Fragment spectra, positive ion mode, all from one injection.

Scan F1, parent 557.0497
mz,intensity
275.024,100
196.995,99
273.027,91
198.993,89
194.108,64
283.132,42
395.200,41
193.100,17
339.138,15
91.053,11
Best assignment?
Small ions: 91.053 C7H7+. RT = 661 s

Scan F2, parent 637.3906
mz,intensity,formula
477.317,100,C26H46NaO6+
637.387,74,precursor
381.150,44,C17H26NaO8+
183.062,20,C7H12NaO4+
455.333,14,
491.330,10,
311.296,5,
161.081,4,C7H13O4+
129.055,4,
143.070,4,
Annotation?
Tentatively CCCCCCCCCCCCCCCC(=O)OCC(COC(=O)CCCCC(=O)OC)OC(=O)CCCCC(=O)OC or a related isomer (C33H58O10, [M+Na]+). Class: Glycerolipids. RT = 689 s.
Structure candidates for C33H58O10 [M+Na]+, most likely first: CCCCCCCCCCCCCCCC(=O)OCC(COC(=O)CCCCC(=O)OC)OC(=O)CCCCC(=O)OC: 51%; C=C(CCCCCCCCCCCCCC)OOCC(COC(=O)CCCCC(=O)OC)OC(=O)CCCCC(=O)OC: 12%; not listed: 37%

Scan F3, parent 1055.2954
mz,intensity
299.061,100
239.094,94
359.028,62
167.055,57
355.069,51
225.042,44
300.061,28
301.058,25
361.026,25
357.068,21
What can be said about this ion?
Likely siloxane background ion. RT = 760 s

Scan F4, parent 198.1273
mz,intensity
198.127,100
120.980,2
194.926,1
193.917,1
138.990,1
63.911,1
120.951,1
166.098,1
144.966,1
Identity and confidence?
Best ion formula, uncertain: C14H16N+. RT = 837 s

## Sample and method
Source given for the study: environmental samples
MS platform: Q Exactive
Run details: setting: Eastern Tropical North Pacific, deep water (>500 m); material: deep seawater dissolved organic matter
Data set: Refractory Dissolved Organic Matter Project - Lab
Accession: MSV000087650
